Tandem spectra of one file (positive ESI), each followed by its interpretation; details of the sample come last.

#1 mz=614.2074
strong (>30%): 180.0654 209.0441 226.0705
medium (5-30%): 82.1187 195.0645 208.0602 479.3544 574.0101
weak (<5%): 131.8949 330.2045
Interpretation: Ion formula probably C27H36NO15+. Observed at 143 s.
Annotated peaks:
m/z 226.0705 C10H12NO5+
m/z 209.0441 C10H9O5+
m/z 208.0602 C10H10NO4+
m/z 195.0645 C10H11O4+
m/z 180.0654 C9H10NO3+

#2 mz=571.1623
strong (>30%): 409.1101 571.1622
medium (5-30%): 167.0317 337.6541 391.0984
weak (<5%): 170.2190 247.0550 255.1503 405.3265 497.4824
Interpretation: [M+Na]+ of C23H32O15; probably Sibiricose A1, COc1cc(C=CC(=O)OCC2OC(OC3(CO)OC(CO)C(O)C3O)C(O)C(O)C2O)cc(OC)c1O or a near isomer. Observed at 167 s.
Annotated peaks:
m/z 571.1622 precursor
m/z 409.1101 C17H22NaO10+
m/z 391.0984 C17H20NaO9+
m/z 167.0317 C6H8NaO4+
Possible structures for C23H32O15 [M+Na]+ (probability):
0.13 Sibiricose A6, COc1cc(C=CC(=O)OC2C(O)C(CO)OC2(CO)OC2OC(CO)C(O)C(O)C2O)cc(OC)c1O
0.04 Sibiricose A1, COc1cc(C=CC(=O)OCC2OC(OC3(CO)OC(CO)C(O)C3O)C(O)C(O)C2O)cc(OC)c1O
0.83 none of these

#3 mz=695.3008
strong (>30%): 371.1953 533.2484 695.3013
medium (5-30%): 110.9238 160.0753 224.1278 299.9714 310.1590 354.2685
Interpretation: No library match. Formula: undetermined. Losses from the precursor: C6H10O5 to 533.2484, C12H20O10 to 371.1953. Observed at 183 s.

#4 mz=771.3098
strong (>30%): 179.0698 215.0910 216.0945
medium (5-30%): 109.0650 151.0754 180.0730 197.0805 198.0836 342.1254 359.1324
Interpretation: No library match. Formula: undetermined. By mass alone: 151.0754 C9H11O2+, 109.0650 C7H9O+. Observed at 193 s.

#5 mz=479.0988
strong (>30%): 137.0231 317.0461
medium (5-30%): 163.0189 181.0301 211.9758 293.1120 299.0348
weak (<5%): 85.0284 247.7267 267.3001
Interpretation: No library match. Formula: undetermined. Losses from the precursor: C6H10O5 to 317.0461, C6H12O6 to 299.0348. Observed at 202 s.

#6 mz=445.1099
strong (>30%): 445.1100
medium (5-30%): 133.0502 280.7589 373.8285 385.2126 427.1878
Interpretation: The ion is C20H22NaO10+. This ion alone may not settle the call. Observed at 209 s.

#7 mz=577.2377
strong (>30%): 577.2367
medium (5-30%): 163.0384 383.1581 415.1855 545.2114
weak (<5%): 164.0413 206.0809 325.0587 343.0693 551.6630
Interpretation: C28H37N2O11+; most likely C28H36N2O11 as [M+H]+. No structure assigned. A better scan would help confirm this. Observed at 210 s.
Annotated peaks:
m/z 577.2367 precursor
m/z 545.2114 C27H33N2O10+ (CH4O lost)
m/z 415.1855 C22H27N2O6+
m/z 383.1581 C18H25NO8+•
m/z 206.0809 C11H12NO3+
m/z 163.0384 C9H7O3+

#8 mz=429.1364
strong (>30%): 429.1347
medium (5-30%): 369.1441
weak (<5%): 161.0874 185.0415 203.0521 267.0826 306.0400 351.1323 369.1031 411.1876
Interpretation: The ion is C17H26NaO11+. This ion alone may not settle the call. Observed at 212 s.

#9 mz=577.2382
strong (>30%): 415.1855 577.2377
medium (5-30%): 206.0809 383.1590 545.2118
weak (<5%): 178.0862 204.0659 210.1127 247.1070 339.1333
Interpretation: C28H37N2O11+; most likely C28H36N2O11 as [M+H]+. No structure assigned. A better scan would help confirm this. Observed at 232 s.
Annotated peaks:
m/z 577.2377 precursor
m/z 545.2118 C27H33N2O10+ (CH4O lost)
m/z 415.1855 C22H27N2O6+
m/z 383.1590 C21H23N2O5+
m/z 206.0809 C11H12NO3+

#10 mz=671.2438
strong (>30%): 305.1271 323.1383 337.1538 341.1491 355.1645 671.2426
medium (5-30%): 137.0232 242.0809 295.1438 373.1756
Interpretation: Ion formula probably C33H39N2O13+. Observed at 236 s.
Annotated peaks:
m/z 671.2426 precursor
m/z 373.1756 C20H25N2O5+
m/z 355.1645 C20H23N2O4+
m/z 341.1491 C19H21N2O4+
m/z 337.1538 C20H21N2O3+
m/z 323.1383 C19H19N2O3+
m/z 305.1271 C19H17N2O2+
m/z 295.1438 C18H19N2O2+
m/z 242.0809 C14H12NO3+
m/z 137.0232 C7H5O3+

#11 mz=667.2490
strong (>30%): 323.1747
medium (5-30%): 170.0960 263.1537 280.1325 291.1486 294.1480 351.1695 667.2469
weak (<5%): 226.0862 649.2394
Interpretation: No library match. Ranked ion formulas (unconfirmed): C34H39N2O12+ 0.72. Top candidate: [M+H]+ of C34H38N2O12. Under C34H39N2O12+: fragment formulas: 351.1695 C21H23N2O3+, 323.1747 C20H23N2O2+, 294.1480 C19H20NO2+, 291.1486 C19H19N2O+, 280.1325 C18H18NO2+, 263.1537 C18H19N2+, 226.0862 C14H12NO2+, 170.0960 C12H12N+. Observed at 254 s.

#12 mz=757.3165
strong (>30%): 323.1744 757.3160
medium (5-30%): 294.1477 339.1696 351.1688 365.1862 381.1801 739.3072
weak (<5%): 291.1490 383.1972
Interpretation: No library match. Formula: undetermined. Losses from the precursor: H2O to 739.3072. Observed at 263 s.

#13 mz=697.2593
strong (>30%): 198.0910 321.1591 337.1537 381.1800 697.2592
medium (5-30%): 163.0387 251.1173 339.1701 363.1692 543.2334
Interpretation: Ion formula probably C35H41N2O13+. Observed at 270 s.
Annotated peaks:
m/z 697.2592 precursor
m/z 543.2334 C28H35N2O9+
m/z 381.1800 C22H25N2O4+
m/z 363.1692 C22H23N2O3+
m/z 339.1701 C20H23N2O3+
m/z 337.1537 C20H21N2O3+
m/z 321.1591 C20H21N2O2+
m/z 251.1173 C16H15N2O+
m/z 198.0910 C13H12NO+
m/z 163.0387 C9H7O3+

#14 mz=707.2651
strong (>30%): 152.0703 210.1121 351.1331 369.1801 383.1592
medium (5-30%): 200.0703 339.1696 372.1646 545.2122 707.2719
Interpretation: Ion formula probably C33H43N2O15+. This ion alone may not settle the call. Observed at 270 s.
Annotated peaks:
m/z 707.2719 precursor
m/z 545.2122 C27H33N2O10+
m/z 383.1592 C21H23N2O5+
m/z 372.1646 C17H26NO8+
m/z 369.1801 C21H25N2O4+
m/z 351.1331 C20H19N2O4+
m/z 339.1696 C20H23N2O3+
m/z 210.1121 C11H16NO3+
m/z 200.0703 C12H10NO2+
m/z 152.0703 C8H10NO2+

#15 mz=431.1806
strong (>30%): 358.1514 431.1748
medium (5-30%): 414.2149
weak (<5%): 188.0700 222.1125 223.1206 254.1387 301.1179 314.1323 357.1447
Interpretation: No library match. Ranked ion formulas (unconfirmed): C22H27N2O7+ 0.54. Top candidate: [M+H]+ of C22H26N2O7. Under C22H27N2O7+: fragment formulas: 222.1125 C12H16NO3+, 188.0700 C11H10NO2+. Observed at 270 s.

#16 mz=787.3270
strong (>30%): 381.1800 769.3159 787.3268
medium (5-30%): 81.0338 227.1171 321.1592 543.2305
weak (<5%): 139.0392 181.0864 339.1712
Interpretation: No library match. Formula: undetermined. Losses from the precursor: H2O to 769.3159. By mass alone: 81.0338 C5H5O+. Observed at 274 s.

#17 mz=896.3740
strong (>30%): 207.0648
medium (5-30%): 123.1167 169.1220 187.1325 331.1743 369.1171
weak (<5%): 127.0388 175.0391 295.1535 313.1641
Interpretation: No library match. Formula: undetermined. By mass alone: 169.1220 C10H17O2+, 123.1167 C9H15+. Observed at 275 s.

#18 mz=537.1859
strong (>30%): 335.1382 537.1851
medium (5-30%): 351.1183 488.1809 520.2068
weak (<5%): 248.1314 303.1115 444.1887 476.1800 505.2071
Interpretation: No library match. Ranked ion formulas (unconfirmed): C24H35NaO10P+ 0.11. Observed at 276 s.

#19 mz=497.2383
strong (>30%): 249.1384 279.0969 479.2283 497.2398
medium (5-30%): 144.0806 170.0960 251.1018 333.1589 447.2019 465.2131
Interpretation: C26H33N4O6+; most likely C26H32N4O6 as [M+H]+. No structure assigned. A better scan would help confirm this. Observed at 276 s.
Annotated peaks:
m/z 497.2398 precursor
m/z 479.2283 C26H31N4O5+ (H2O lost)
m/z 465.2131 C25H29N4O5+ (CH4O lost)
m/z 447.2019 C25H27N4O4+ (CH6O2 lost)
m/z 333.1589 C21H21N2O2+
m/z 279.0969 C13H15N2O5+
m/z 251.1018 C12H15N2O4+
m/z 249.1384 C17H17N2+
m/z 170.0960 C12H12N+
m/z 144.0806 C10H10N+

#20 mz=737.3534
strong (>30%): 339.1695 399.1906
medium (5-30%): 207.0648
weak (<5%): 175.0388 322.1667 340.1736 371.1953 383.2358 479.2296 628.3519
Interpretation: Ion formula probably C42H49N4O8+. Observed at 285 s.
Annotated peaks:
m/z 399.1906 C22H27N2O5+
m/z 339.1695 C20H23N2O3+
m/z 207.0648 C11H11O4+
m/z 175.0388 C10H7O3+

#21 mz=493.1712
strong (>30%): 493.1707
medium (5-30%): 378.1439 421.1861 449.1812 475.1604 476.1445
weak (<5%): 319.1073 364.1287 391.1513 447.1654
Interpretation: [M+H]+ of C25H24N4O7; a weak lead is CCC1(O)C(=O)OCc2c1cc1n(c2=O)Cc2c-1nc1cc3c(cc1c2CNC(=O)CCN)OCO3 or something close to it. Likely class: Camptothecins. Observed at 287 s.
Annotated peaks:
m/z 493.1707 precursor
m/z 476.1445 C25H22N3O7+ (NH3 lost)
m/z 475.1604 C25H23N4O6+ (H2O lost)
m/z 449.1812 C24H25N4O5+ (CO2 lost)
m/z 447.1654 C24H23N4O5+ (CH2O2 lost)
m/z 421.1861 C23H25N4O4+ (C2O3 lost)
m/z 391.1513 C22H21N3O4+•
m/z 378.1439 C21H20N3O4+
m/z 364.1287 C20H18N3O4+
m/z 319.1073 C19H15N2O3+
Possible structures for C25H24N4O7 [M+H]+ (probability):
0.34 CCC1(O)C(=O)OCc2c1cc1n(c2=O)Cc2c-1nc1cc3c(cc1c2CNC(=O)CCN)OCO3
0.09 CCC1(O)C(=O)OCc2c1cc1n(c2=O)Cc2c-1nc1cc3c(cc1c2CNC(=O)C(C)N)OCO3
0.04 CCC1(O)C(=O)OCc2c1cc1n(c2=O)Cc2cc3c(NC(=O)CCC(N)C(=O)O)cccc3nc2-1
0.53 none of these

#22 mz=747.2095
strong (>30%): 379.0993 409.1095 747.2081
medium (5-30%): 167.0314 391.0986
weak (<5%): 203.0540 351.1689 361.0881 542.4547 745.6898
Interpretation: [M+Na]+ of C33H40O18; a weak lead is Arillanin A, COc1cc(C=CC(=O)OC2C(O)C(CO)OC2(CO)OC2OC(COC(=O)C=Cc3cc(OC)c(O)c(OC)c3)C(O)C(O)C2O)ccc1O or something close to it. Likely class: Cinnamic acids and derivatives. Observed at 289 s.
Annotated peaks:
m/z 747.2081 precursor
m/z 409.1095 C17H22NaO10+
m/z 391.0986 C17H20NaO9+
m/z 379.0993 C16H20NaO9+
m/z 167.0314 C6H8NaO4+
Possible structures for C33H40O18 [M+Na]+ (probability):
0.27 Arillanin A, COc1cc(C=CC(=O)OC2C(O)C(CO)OC2(CO)OC2OC(COC(=O)C=Cc3cc(OC)c(O)c(OC)c3)C(O)C(O)C2O)ccc1O
0.13 COc1cc(C=CC(=O)OCC2OC(OC3(CO)OC(CO)C(O)C3OC(=O)C=Cc3cc(OC)c(O)c(OC)c3)C(O)C(O)C2O)ccc1O
0.06 COc1cc(C=CC(=O)OCC2OC(CO)(OC3OC(CO)C(O)C(OC(=O)C=Cc4cc(OC)c(O)c(OC)c4)C3O)C(O)C2O)ccc1O
0.05 COc1cc(C=CC(=O)OC2C(O)C(CO)OC(OC3(CO)OC(COC(=O)C=Cc4cc(OC)c(O)c(OC)c4)C(O)C3O)C2O)ccc1O
0.49 none of these

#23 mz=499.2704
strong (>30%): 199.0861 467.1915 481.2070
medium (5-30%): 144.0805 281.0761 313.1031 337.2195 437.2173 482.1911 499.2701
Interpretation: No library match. Formula: undetermined. By mass alone: 144.0805 C10H10N+. Observed at 295 s.

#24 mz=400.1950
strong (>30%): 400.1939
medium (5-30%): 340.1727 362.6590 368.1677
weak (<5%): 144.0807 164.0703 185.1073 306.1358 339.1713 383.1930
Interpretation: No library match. Formula: undetermined. Losses from the precursor: CH4O to 368.1677, C2H4O2 to 340.1727. By mass alone: 144.0807 C10H10N+. Observed at 295 s.

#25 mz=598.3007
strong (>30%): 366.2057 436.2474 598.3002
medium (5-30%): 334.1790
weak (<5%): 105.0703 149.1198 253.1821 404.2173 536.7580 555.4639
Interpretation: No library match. Ranked ion formulas (unconfirmed): C33H44NO9+ 0.66. Under C33H44NO9+: fragment formulas: 436.2474 C27H34NO4+, 366.2057 C23H28NO3+, 334.1790 C22H24NO2+, 105.0703 C8H9+. Losses from the precursor: C6H10O5 to 436.2474. Observed at 300 s.

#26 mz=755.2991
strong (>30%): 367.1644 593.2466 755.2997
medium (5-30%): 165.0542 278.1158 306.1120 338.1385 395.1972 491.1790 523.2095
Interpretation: Ion formula probably C38H47N2O14+. Observed at 302 s.
Annotated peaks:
m/z 755.2997 precursor
m/z 593.2466 C29H39NO12+•
m/z 367.1644 C21H23N2O4+
m/z 338.1385 C20H20NO4+
m/z 306.1120 C19H16NO3+
m/z 165.0542 C9H9O3+

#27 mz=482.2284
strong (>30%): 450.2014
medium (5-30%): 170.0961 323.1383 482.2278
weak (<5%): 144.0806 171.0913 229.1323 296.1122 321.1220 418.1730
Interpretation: C26H32N3O6+; most likely C26H31N3O6 as [M+H]+. No structure assigned. Likely class: Indoles and derivatives. Observed at 304 s.
Annotated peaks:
m/z 482.2278 precursor
m/z 450.2014 C25H28N3O5+ (CH4O lost)
m/z 323.1383 C19H19N2O3+
m/z 170.0961 C12H12N+

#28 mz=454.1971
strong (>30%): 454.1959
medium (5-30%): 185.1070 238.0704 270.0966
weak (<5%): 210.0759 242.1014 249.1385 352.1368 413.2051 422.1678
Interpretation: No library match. Ranked ion formulas (unconfirmed): C24H28N3O6+ 0.80. Top candidate: [M+H]+ of C24H27N3O6. Under C24H28N3O6+: peaks explained: 270.0966 C12H16NO6+, 249.1385 C17H17N2+, 242.1014 C11H16NO5+, 238.0704 C11H12NO5+, 210.0759 C10H12NO4+, 185.1070 C12H13N2+. Observed at 307 s.

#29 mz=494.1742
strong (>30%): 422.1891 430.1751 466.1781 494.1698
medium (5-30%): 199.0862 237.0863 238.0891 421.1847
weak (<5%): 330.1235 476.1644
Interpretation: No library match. Ranked ion formulas (unconfirmed): C26H28N3O5S+ 0.41. Losses from the precursor: CO to 466.1781. Observed at 312 s.

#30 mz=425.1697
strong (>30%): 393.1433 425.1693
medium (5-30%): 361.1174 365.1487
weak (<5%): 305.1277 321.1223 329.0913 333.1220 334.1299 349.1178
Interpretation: C23H25N2O6+; most likely C23H24N2O6 as [M+H]+. No structure assigned. A better scan would help confirm this. Observed at 313 s.
Annotated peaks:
m/z 425.1693 precursor
m/z 393.1433 C22H21N2O5+ (CH4O lost)
m/z 365.1487 C21H21N2O4+ (C2H4O2 lost)
m/z 361.1174 C21H17N2O4+ (C2H8O2 lost)
m/z 349.1178 C20H17N2O4+ (C3H8O2 lost)
m/z 333.1220 C20H17N2O3+ (C3H8O3 lost)
m/z 321.1223 C19H17N2O3+
m/z 305.1277 C19H17N2O2+

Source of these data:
Organism or sample type: Phyla scaberrima
Mass spectrometer: Orbitrap Fusion
Sample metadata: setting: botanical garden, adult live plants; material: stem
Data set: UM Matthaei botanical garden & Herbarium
Tags: Plant peptides
